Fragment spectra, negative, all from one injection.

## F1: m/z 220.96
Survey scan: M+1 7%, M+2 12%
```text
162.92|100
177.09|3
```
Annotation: Tentative composition C8H5Cl2O3-. The selected precursor is its M+2 isotope peak. It comes off at 10.4 min. Energy setting: 35.

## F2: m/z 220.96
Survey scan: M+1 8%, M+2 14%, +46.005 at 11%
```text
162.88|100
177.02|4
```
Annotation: Ion formula C8H5Cl2O3-; adduct and structure open. The selected precursor is its M+2 isotope peak. It comes off at 10.5 min. Energy setting: 35.

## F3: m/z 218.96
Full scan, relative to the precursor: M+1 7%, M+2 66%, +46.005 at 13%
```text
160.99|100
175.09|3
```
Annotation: Tentative composition C8H5Cl2O3-. A better scan would help confirm this. It comes off at 10.5 min. Energy setting: 35.

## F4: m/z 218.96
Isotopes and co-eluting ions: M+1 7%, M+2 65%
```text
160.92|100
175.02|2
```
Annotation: Tentative composition C8H5Cl2O3-. It comes off at 10.4 min. Energy setting: 35.

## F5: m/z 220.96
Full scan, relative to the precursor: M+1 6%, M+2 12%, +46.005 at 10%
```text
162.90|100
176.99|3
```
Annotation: Ion formula C8H5Cl2O3-; adduct and structure open. The selected precursor is its M+2 isotope peak. It comes off at 10.3 min. Energy setting: 35.

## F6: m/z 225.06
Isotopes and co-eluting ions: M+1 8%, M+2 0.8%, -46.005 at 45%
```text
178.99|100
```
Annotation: Tentative composition C7H13O8-. This ion alone may not settle the call. It comes off at 10.4 min. Energy setting: 35.

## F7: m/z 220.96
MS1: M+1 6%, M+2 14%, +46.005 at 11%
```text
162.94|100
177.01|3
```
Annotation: Ion formula C8H5Cl2O3-; adduct and structure open. The selected precursor is its M+2 isotope peak. It comes off at 10.4 min. Energy setting: 35.

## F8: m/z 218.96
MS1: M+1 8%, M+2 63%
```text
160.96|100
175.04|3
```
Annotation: [M-H]- of C8H6Cl2O3; best candidate, uncertain: 2,4-Dichlorophenoxyacetic acid, O=C(O)COc1ccc(Cl)cc1Cl. Confidence 0.58. It comes off at 10.3 min. Energy setting: 35.
Ranked candidates for C8H6Cl2O3 [M-H]-: 2,4-Dichlorophenoxyacetic acid, O=C(O)COc1ccc(Cl)cc1Cl: 58%; other: 42%

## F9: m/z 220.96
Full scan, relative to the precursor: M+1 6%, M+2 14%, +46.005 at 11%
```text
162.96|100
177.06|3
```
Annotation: Ion formula C8H5Cl2O3-; adduct and structure open. The selected precursor is its M+2 isotope peak. It comes off at 10.4 min. Energy setting: 35.

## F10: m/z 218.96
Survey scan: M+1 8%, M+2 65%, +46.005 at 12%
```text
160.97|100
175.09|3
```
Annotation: Tentative composition C8H5Cl2O3-. It comes off at 10.5 min. Energy setting: 35.

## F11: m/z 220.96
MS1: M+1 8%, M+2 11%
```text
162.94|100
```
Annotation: Tentative composition C8H5Cl2O3-. The selected precursor is its M+2 isotope peak. It comes off at 10.5 min. Energy setting: 35.

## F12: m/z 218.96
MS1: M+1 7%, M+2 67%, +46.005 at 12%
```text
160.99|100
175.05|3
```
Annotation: Tentative composition C8H5Cl2O3-. It comes off at 10.4 min. Energy setting: 35.

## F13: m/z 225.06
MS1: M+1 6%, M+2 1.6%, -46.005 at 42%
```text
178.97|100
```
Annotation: Tentative composition C7H13O8-. This ion alone may not settle the call. It comes off at 10.5 min. Energy setting: 35.

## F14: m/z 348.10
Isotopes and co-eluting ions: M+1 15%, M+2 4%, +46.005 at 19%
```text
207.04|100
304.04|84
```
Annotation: Tentatively Ampicillin, CC1(C)SC2C(NC(=O)C(N)c3ccccc3)C(=O)N2C1C(=O)O or a related isomer (C16H19N3O4S, [M-H]-). A better scan would help confirm this. Confidence 0.68. It comes off at 10.3 min. Energy setting: 35.
Ranked candidates for C16H19N3O4S [M-H]-: Ampicillin, CC1(C)SC2C(NC(=O)C(N)c3ccccc3)C(=O)N2C1C(=O)O: 68%; Penicillin T, CC1(C)SC2C(NC(=O)Cc3ccc(N)cc3)C(=O)N2C1C(=O)O: 3%; other: 29%

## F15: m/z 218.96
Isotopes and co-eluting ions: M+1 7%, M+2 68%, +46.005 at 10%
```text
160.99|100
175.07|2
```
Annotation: Tentative composition C8H5Cl2O3-. It comes off at 10.4 min. Energy setting: 35.

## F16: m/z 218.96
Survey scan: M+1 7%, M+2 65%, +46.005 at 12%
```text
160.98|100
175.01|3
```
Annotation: Tentative composition C8H5Cl2O3-. It comes off at 10.5 min. Energy setting: 35.

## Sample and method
Listed for the study as a whole: Jatropha curcas, blank sample
Instrument: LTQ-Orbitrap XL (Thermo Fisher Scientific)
Run details: dev stage: stage 4; organism: Jatropha curcas; tissue: fruit; isolate: KDRI2022_SE15_JC0004
Dataset: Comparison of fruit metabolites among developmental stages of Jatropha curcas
